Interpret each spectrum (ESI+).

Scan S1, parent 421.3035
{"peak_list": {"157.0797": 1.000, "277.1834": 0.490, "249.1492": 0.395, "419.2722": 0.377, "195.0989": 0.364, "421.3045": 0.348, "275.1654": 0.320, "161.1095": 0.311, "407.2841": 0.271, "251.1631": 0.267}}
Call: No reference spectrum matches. No confident formula. It comes off at 5.5 min.

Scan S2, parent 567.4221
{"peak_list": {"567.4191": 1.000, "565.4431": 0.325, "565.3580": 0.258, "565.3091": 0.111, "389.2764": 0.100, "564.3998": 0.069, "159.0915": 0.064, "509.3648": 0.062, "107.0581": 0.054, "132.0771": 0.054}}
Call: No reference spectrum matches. No confident formula. By mass alone: 159.0915 C10H11N2+. Commonly read as 159.0915 (tryptophan immonium), though other structures fit. It comes off at 6.1 min.

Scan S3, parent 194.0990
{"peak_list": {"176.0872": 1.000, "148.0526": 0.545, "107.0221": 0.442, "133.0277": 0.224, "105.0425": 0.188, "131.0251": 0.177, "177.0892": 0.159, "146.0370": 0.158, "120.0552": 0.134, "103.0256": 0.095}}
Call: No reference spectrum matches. No confident formula. Mass differences fit H2O to 176.0872. It comes off at 8.0 min.

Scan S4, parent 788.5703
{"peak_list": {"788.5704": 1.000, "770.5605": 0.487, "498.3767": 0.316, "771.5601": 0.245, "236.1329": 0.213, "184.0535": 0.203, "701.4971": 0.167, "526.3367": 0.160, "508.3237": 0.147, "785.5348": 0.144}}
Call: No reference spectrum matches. No confident formula. Mass differences fit H2O to 770.5605. It comes off at 6.4 min.

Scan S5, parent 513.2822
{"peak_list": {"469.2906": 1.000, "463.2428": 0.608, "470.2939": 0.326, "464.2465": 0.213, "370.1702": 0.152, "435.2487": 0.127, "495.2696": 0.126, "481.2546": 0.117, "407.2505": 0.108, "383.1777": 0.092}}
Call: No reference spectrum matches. No confident formula. Mass differences fit H2O to 495.2696, CH4O to 481.2546, CO2 to 469.2906. It comes off at 5.8 min.

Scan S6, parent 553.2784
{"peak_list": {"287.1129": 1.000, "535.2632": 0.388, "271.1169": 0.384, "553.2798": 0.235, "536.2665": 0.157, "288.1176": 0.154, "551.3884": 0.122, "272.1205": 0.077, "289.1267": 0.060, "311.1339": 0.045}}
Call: Ion formula probably C30H42NaO8+. It comes off at 5.9 min.
Assigned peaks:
  m/z 271.1169 C13H19O6+
  m/z 287.1129 C13H19O7+
  m/z 553.2798 precursor

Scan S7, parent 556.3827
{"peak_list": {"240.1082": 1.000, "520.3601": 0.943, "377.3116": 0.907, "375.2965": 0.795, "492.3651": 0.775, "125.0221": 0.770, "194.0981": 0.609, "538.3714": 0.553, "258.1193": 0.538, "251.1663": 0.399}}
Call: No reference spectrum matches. No confident formula. Mass differences fit H2O to 538.3714, 2 H2O to 520.3601, CH2O2 + H2O to 492.3651. It comes off at 5.2 min.

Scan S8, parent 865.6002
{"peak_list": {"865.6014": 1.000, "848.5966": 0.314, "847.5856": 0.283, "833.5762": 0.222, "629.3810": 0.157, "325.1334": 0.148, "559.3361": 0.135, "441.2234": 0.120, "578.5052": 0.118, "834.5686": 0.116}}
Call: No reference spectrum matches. No confident formula. Mass differences fit H2O to 847.5856. It comes off at 8.1 min.

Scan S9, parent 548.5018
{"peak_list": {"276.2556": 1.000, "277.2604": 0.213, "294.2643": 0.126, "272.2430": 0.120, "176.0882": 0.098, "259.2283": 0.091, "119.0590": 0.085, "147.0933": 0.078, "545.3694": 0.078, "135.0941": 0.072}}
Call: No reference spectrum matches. No confident formula. It comes off at 7.1 min.

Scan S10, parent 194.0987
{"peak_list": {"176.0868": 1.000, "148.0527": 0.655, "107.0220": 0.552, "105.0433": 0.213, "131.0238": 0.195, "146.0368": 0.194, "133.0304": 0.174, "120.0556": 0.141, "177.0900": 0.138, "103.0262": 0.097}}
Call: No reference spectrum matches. No confident formula. Mass differences fit H2O to 176.0868. It comes off at 6.8 min.

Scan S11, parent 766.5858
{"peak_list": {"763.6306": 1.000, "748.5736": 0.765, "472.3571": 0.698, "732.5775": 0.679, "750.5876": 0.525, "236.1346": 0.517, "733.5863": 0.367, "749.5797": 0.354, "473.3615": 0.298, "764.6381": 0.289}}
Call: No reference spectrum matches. No confident formula. Mass differences fit H2O to 748.5736. It comes off at 6.9 min.

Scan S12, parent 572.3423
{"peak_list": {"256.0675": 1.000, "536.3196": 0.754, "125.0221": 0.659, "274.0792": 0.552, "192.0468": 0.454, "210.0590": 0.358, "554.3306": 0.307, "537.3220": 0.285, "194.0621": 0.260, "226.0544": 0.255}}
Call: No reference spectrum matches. No confident formula. Mass differences fit H2O to 554.3306, 2 H2O to 536.3196. It comes off at 5.0 min.

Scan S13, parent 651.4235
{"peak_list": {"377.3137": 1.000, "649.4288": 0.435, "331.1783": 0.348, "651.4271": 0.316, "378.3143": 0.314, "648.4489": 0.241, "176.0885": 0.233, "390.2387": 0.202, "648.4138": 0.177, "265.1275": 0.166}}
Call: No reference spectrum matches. No confident formula. It comes off at 5.7 min.

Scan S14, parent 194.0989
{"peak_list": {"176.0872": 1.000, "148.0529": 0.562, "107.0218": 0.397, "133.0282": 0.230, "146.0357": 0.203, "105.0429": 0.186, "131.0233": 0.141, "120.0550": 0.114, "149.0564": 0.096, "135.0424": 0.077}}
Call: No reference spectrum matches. No confident formula. Mass differences fit H2O to 176.0872. It comes off at 6.5 min.

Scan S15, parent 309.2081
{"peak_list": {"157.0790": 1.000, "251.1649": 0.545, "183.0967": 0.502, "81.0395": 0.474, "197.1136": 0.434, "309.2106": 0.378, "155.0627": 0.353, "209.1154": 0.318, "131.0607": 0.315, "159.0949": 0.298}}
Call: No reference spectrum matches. No confident formula. By mass alone: 131.0607 C8H7N2+. It comes off at 5.0 min.

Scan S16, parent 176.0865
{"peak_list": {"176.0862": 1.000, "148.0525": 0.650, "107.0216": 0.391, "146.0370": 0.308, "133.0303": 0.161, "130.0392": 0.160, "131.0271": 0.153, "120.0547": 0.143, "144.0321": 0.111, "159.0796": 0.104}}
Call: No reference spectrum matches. No confident formula. Mass differences fit C2H7N to 131.0271. It comes off at 6.8 min.

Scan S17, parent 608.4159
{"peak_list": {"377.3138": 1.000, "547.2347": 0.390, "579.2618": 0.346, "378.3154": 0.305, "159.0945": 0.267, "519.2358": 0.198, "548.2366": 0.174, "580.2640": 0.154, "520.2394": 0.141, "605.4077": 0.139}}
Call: Ion formula probably C34H58NO8+. It comes off at 5.7 min.

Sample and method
Species: Cortinarius anomalovelatus
Instrument: impact HD
Setting: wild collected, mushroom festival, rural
Material: mushroom fruiting body tissue
Extract: methanol
Dataset: Mount Pisgah Mushrooms 2019 Samples
Accession: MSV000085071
